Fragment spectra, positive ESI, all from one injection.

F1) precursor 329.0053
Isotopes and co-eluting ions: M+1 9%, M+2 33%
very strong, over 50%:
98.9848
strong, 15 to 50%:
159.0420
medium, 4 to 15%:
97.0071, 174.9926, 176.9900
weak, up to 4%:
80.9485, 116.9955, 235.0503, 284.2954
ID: Tentative composition C9H19Cl3O4P+. The selected precursor is its M+2 isotope peak. RT = 4.4 min CE 27.5.

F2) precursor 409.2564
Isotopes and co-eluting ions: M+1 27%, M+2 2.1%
very strong, over 50%:
271.1908 [C15H27O4+]
strong, 15 to 50%:
71.0863 [C5H11+], 89.0603, 97.0074, 99.0810 [C6H11O+], 117.0915 [C6H13O2+], 133.0863, 164.9206, 195.1232 [C8H19O5+], 196.1267, 293.1725 [C15H26NaO4+], 409.2565 [C21H38NaO6+ (precursor)]
medium, 4 to 15%:
57.0707 [C4H9+], 80.9487, 90.9772, 134.0895, 222.8790, 252.0511
ID: Tentatively Tricaproin (C6:0), CCCCCC(=O)OCC(COC(=O)CCCCC)OC(=O)CCCCC (C21H38O6, [M+Na]+). (p = 0.66). RT = 4.4 min CE 27.5.
Candidates for C21H38O6 [M+Na]+, with the chance of each: Tricaproin (C6:0), CCCCCC(=O)OCC(COC(=O)CCCCC)OC(=O)CCCCC (0.66); 2,3-bis(2-methylpentanoyloxy)propyl 2-methylpentanoate, CCCC(C)C(=O)OCC(COC(=O)C(C)CCC)OC(=O)C(C)CCC (0.04); 2,3-bis(2-ethylbutanoyloxy)propyl 2-ethylbutanoate, CCC(CC)C(=O)OCC(COC(=O)C(CC)CC)OC(=O)C(CC)CC (0.04); not listed (0.26)

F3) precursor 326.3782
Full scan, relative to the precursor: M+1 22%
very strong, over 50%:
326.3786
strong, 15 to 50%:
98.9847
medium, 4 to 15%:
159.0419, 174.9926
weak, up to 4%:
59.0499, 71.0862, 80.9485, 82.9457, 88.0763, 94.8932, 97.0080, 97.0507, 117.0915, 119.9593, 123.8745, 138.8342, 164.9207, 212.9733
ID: Tentative composition C22H48N+. This spectrum alone may not be enough to confirm it. RT = 4.4 min CE 27.5.

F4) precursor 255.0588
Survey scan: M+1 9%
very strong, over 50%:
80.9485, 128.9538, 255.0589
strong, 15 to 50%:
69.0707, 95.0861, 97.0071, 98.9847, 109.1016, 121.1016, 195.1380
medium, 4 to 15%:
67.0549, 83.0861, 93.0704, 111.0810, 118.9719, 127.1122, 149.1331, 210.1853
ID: No confident formula. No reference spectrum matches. RT = 4.5 min CE 27.5.

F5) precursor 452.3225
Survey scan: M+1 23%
very strong, over 50%:
89.0604 [C4H9O2+], 133.0862 [C6H13O3+], 145.1225 [C8H17O2+ (piece *CCOCCOCCCC)], 155.0705 [C8H11O3+], 163.1331 [C8H19O3+ (piece *OCCOCCOCCCC)]
strong, 15 to 50%:
149.1173 [C7H17O3+], 217.1074 [C10H17O5+], 239.1493 [C10H23O6+], 255.1595, 317.1961
medium, 4 to 15%:
57.0707 [C4H9+ (piece *CCCC)], 80.9485, 97.0063, 101.0966 [C6H13O+ (piece *CCOCCCC)], 107.0708 [C4H11O3+], 173.0813 [C8H13O4+], 177.1125 [C8H17O4+], 261.1338
ID: [M+NH4]+ of C22H42O8, probably Bis[2-(2-butoxyethoxy)ethyl] hexandioate, CCCCOCCOCCOC(=O)CCCCC(=O)OCCOCCOCCCC. (p = 0.72). RT = 4.5 min CE 27.5.
Candidates for C22H42O8 [M+NH4]+, with the chance of each: Bis[2-(2-butoxyethoxy)ethyl] hexandioate, CCCCOCCOCCOC(=O)CCCCC(=O)OCCOCCOCCCC (0.72); not listed (0.28)

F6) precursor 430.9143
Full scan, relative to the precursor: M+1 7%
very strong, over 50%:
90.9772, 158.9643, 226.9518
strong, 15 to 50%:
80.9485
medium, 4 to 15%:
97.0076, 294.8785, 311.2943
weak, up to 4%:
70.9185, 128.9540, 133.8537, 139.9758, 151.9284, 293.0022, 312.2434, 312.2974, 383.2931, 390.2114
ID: Reads as salt cluster ion (C6H6O12Na7+). (p = 0.84). RT = 4.4 min CE 27.5.

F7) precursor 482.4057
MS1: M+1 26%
very strong, over 50%:
89.0603, 133.0861
strong, 15 to 50%:
177.1126, 220.9350, 283.1756 [C12H27O7+]
medium, 4 to 15%:
71.0863 [C5H11+], 80.9484, 82.9455, 90.9772, 97.0063, 107.0707 [C4H11O3+], 149.1176 [C7H17O3+], 164.9211, 195.1229 [C8H19O5+], 274.0986, 278.8937, 288.9225, 306.8522
ID: C25H56NO7+; most likely C25H52O7 as [M+NH4]+. No structure assigned. Likely class: Organooxygen compounds. (p = 0.88). RT = 4.5 min CE 27.5.
Candidates for C25H52O7 [M+NH4]+, with the chance of each: CCCCCCCCCCCCCOCCOCCOCCOCCOCCOCCO (0.27); CCCCCCCCCCCC(C)OCCOCCOCCOCCOCCOCCO (in silico) (0.08); not listed (0.65)

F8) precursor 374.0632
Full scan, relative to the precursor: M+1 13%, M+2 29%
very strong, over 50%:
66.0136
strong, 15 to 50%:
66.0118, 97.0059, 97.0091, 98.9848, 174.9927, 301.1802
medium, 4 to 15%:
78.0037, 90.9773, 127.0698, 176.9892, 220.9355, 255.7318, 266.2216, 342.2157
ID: Likely inorganic or metal-containing ion. This scan alone may not settle the call. (p = 0.78). RT = 4.4 min CE 27.5.

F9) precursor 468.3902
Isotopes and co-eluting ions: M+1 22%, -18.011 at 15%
very strong, over 50%:
80.9485, 89.0603, 133.0863
strong, 15 to 50%:
90.9773, 97.0057, 97.0089, 128.9538, 158.9643, 177.1122, 216.9233, 283.1753 [C12H27O7+], 412.2173
medium, 4 to 15%:
114.1341, 149.1174 [C7H17O3+], 195.1233 [C8H19O5+], 206.8938, 230.9364, 239.0073
ID: C24H54NO7+; most likely C24H50O7 as [M+NH4]+. No structure assigned. Likely class: Organooxygen compounds. (p = 0.79). RT = 4.4 min CE 27.5.
Candidates for C24H50O7 [M+NH4]+, with the chance of each: Hexaethylene glycol monododecyl ether, CCCCCCCCCCCCOCCOCCOCCOCCOCCOCCO (0.19); not listed (0.81)

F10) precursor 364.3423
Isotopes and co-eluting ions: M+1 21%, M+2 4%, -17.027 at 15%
very strong, over 50%:
66.0066, 89.0603, 151.0968 [C6H15O4+]
strong, 15 to 50%:
57.0707 [C4H9+], 80.9486, 90.9773, 133.0863, 164.9207, 306.8515
medium, 4 to 15%:
66.0085, 71.0863 [C5H11+], 73.0291 [C3H5O2+], 82.9455, 87.0811 [C5H11O+], 97.0059, 107.0708 [C4H11O3+], 149.1177 [C7H17O3+], 252.0507
ID: Tentatively 2-[2-(2-tetradecoxyethoxy)ethoxy]ethanol, CCCCCCCCCCCCCCOCCOCCOCCO or a related isomer (C20H42O4, [M+NH4]+). (p = 0.58). RT = 4.4 min CE 27.5.
Candidates for C20H42O4 [M+NH4]+, with the chance of each: 2-[2-(2-tetradecoxyethoxy)ethoxy]ethanol, CCCCCCCCCCCCCCOCCOCCOCCO (0.58); not listed (0.42)

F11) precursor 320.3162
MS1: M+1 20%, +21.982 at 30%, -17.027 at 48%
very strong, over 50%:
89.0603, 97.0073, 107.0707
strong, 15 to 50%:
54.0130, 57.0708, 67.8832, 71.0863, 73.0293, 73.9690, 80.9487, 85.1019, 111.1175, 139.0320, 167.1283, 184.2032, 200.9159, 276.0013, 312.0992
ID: Tentative composition C18H42NO3+. This scan alone may not settle the call. RT = 4.4 min CE 27.5.

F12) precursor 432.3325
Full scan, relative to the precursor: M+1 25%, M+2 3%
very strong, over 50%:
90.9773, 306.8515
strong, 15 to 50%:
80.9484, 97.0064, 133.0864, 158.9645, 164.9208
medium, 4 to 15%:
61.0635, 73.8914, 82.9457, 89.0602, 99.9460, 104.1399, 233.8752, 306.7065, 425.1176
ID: Small ions: 133.0864 C6H13O3+, 89.0602 C4H9O2+. Commonly read as 133.0864 (polyethylene glycol unit), though other structures fit. No confident formula. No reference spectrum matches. RT = 4.4 min CE 27.5.

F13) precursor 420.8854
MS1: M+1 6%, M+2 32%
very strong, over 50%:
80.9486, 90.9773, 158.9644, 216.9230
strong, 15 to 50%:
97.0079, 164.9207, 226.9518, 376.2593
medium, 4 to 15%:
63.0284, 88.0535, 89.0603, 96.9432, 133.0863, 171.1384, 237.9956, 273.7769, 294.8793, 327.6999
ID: Likely inorganic or metal-containing ion. (p = 0.80). RT = 4.4 min CE 27.5.

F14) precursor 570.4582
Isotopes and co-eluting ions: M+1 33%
very strong, over 50%:
89.0603 [C4H9O2+], 133.0862 [C6H13O3+]
strong, 15 to 50%:
97.0076, 107.0709 [C4H11O3+], 149.1176 [C7H17O3+], 177.1124 [C8H17O4+]
medium, 4 to 15%:
87.0811 [C5H11O+], 95.1105, 164.9204, 199.2156, 215.9357, 270.0012, 288.9220, 352.7795, 355.7067, 357.3745 [C23H49O2+], 367.6833, 567.6841
ID: C29H64NO9+; most likely C29H60O9 as [M+NH4]+. No structure assigned. Likely class: Organooxygen compounds. (p = 0.79). RT = 4.4 min CE 27.5.
Candidates for C29H60O9 [M+NH4]+, with the chance of each: CCCCCCCCCCCCCOCCOCCOCCOCCOCCOCCOCCOCCO (0.34); not listed (0.66)

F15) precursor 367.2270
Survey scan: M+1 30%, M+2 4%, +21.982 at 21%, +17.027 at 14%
very strong, over 50%:
57.0708 [C4H9+], 349.2166 [C24H29O2+ loss of H2O], 367.2278 [C24H31O3+ (precursor)]
strong, 15 to 50%:
65.9054, 65.9074, 97.0065, 164.9209, 237.0914 [C16H13O2+], 255.1019 [C16H15O3+], 293.1541 [C20H21O2+ loss of C4H10O], 311.1640, 338.3426
medium, 4 to 15%:
51.0766, 90.9773, 290.0862, 306.8525, 324.3273, 339.2313
ID: Tentative composition C24H31O3+. This scan alone may not settle the call. (p = 0.82). RT = 4.5 min CE 27.5.
Candidates for C24H30O3 [M+H]+, with the chance of each: Cc1cccc(C2C(=O)Oc3c2cc(C(C)(C)C)cc3C(C)(C)C)c1CO (in silico) (0.06); Cc1ccc(C2C(=O)Oc3c2cc(C(C)(C)C)cc3C(C)(C)C)cc1CO (in silico) (0.04); CC(C)(C)c1cc2c(c(C(C)(C)C)c1)OC(=O)C2c1ccc(CCO)cc1 (0.03); not listed (0.87)

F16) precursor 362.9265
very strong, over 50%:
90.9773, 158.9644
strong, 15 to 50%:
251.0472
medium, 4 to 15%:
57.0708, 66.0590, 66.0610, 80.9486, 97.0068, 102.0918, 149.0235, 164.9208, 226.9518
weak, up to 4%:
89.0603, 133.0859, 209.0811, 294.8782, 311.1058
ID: Reads as salt cluster ion (C5H5O10Na6+). (p = 0.94) The spectrum may be mixed. RT = 4.5 min CE 27.5.

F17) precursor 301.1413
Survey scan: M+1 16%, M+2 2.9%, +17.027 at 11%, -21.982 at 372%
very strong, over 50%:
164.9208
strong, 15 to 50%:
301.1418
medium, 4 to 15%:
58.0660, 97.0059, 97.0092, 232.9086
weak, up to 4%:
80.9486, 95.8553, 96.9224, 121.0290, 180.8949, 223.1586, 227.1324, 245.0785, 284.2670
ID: Ion formula C16H22NaO4+; adduct and structure open. Another ion of the same compound would help confirm this. Much of the strong signal is not assigned to this ion. RT = 4.4 min CE 27.5.

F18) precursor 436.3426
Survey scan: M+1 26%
very strong, over 50%:
149.0236 [C8H5O3+]
strong, 15 to 50%:
57.0708 [C4H9+], 71.0863 [C5H11+], 167.0342 [C8H7O4+], 209.0811 [C11H13O4+]
medium, 4 to 15%:
96.9223, 113.1329 [C8H17+], 164.9209, 191.0706 [C11H11O3+], 232.9081
weak, up to 4%:
89.0604, 97.0081, 133.0863, 195.1227, 232.8977
ID: C26H46NO4+; most likely C26H42O4 as [M+NH4]+. No structure assigned. Likely class: Benzene and substituted derivatives. (p = 0.89). RT = 4.4 min CE 27.5.
Candidates for C26H42O4 [M+NH4]+, with the chance of each: Dinonyl phthalate, CCCCCCCCCOC(=O)c1ccccc1C(=O)OCCCCCCCCC (0.11); Octyl decyl phthalate, CCCCCCCCCCOC(=O)c1ccccc1C(=O)OCCCCCCCC (0.05); 1-O-heptyl 2-O-undecyl benzene-1,2-dicarboxylate, CCCCCCCCCCCOC(=O)c1ccccc1C(=O)OCCCCCCC (0.04); bis(2-ethylheptyl) benzene-1,2-dicarboxylate, CCCCCC(CC)COC(=O)c1ccccc1C(=O)OCC(CC)CCCCC (0.03); not listed (0.77)

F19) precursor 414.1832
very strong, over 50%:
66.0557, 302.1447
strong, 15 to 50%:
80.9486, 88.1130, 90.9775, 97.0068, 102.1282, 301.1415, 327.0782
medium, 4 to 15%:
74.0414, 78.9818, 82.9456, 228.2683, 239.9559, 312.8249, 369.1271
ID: Small ions: 102.1282 C6H16N+, 88.1130 C5H14N+. No confident formula. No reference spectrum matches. The spectrum may be mixed. RT = 4.5 min CE 27.5.

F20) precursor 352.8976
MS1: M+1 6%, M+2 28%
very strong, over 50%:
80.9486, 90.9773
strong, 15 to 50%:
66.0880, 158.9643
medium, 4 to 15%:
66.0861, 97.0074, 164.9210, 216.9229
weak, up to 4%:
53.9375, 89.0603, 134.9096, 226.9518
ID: Likely inorganic or metal-containing ion. (p = 0.80). RT = 4.4 min CE 27.5.

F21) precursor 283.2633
very strong, over 50%:
66.0138, 95.0862 [C7H11+], 164.9208, 283.2634 [C18H35O2+ (precursor)]
strong, 15 to 50%:
69.0706 [C5H9+], 81.0706 [C6H9+], 83.0861 [C6H11+], 89.0603, 97.1017 [C7H13+], 109.1016 [C8H13+], 114.9618, 135.1171 [C10H15+], 171.0241
medium, 4 to 15%:
66.0118, 80.9486, 97.0085, 121.1014 [C9H13+], 149.1325 [C11H17+]
ID: C18H35O2+; most likely C18H34O2 as [M+H]+. No structure assigned. (p = 0.89) The spectrum may be mixed. RT = 4.5 min CE 27.5.

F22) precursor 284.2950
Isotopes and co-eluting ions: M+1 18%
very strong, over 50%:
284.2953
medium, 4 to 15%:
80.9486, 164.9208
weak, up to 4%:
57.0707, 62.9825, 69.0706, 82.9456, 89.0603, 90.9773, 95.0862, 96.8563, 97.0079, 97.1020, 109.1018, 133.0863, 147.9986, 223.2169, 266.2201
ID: Tentative composition C18H38NO+. This spectrum alone may not be enough to confirm it. RT = 4.4 min CE 27.5.

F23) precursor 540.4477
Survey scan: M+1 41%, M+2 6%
very strong, over 50%:
89.0604, 133.0863
strong, 15 to 50%:
80.9486, 97.0055, 97.0090, 149.1176 [C7H17O3+], 177.1123, 327.2018 [C14H31O8+]
medium, 4 to 15%:
90.9771, 104.9989, 107.0710 [C4H11O3+], 181.9021, 194.0424, 288.9223, 495.6573
ID: Tentatively CCCCCCCCCCCCCCOCCOCCOCCOCCOCCOCCOCCO or a related isomer (C28H58O8, [M+NH4]+). Likely class: Organooxygen compounds. (p = 0.54). RT = 4.4 min CE 27.5.
Candidates for C28H58O8 [M+NH4]+, with the chance of each: CCCCCCCCCCCCCCOCCOCCOCCOCCOCCOCCOCCO (0.54); not listed (0.46)

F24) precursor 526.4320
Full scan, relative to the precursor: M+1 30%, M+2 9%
very strong, over 50%:
66.0391, 89.0603, 133.0862
strong, 15 to 50%:
97.0082, 177.1124, 327.2018 [C14H31O8+]
medium, 4 to 15%:
66.0373, 80.9485, 107.0707 [C4H11O3+], 128.9538, 149.1174 [C7H17O3+], 174.0653, 232.9079, 299.0124, 300.1510, 408.0368, 422.3633 [C26H48NO3+], 520.4074
ID: C27H60NO8+; most likely C27H56O8 as [M+NH4]+. No structure assigned. This scan alone may not settle the call. (p = 0.86). RT = 4.4 min CE 27.5.
Candidates for C27H56O8 [M+NH4]+, with the chance of each: CCCCCCCCCCCCCOCCOCCOCCOCCOCCOCCOCCO (0.13); CCCCCCCCCCCC(C)OCCOCCOCCOCCOCCOCCOCCO (in silico) (0.05); not listed (0.82)

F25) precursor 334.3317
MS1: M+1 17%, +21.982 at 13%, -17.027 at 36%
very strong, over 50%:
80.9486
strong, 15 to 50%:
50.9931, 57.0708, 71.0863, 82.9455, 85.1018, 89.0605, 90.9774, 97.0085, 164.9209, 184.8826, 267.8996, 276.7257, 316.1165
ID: Tentative composition C19H44NO3+. This scan alone may not settle the call. Much of the strong signal is not assigned to this ion. RT = 4.4 min CE 27.5.

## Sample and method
Organism: Homo sapiens
Mass spectrometer: Thermo Q Exactive Orbitrap
Run details: method: hexane phase; reversed phase C18; positive mode; strain: TERT-hWA; treatment: adipogenic differentiation cocktail; extract: hexane phase; time: day 12; material: Adipocyte spheroids
Project: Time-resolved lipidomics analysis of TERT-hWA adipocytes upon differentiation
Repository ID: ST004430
